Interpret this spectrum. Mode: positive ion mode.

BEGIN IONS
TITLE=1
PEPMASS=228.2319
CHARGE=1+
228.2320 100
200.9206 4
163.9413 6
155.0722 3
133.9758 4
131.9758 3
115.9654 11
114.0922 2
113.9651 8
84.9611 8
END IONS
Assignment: Likely inorganic or metal-containing ion. Confidence 0.80. Eluted at 0.2 min.

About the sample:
Source: Homo sapiens
Acquired on: Q Exactive
Preparation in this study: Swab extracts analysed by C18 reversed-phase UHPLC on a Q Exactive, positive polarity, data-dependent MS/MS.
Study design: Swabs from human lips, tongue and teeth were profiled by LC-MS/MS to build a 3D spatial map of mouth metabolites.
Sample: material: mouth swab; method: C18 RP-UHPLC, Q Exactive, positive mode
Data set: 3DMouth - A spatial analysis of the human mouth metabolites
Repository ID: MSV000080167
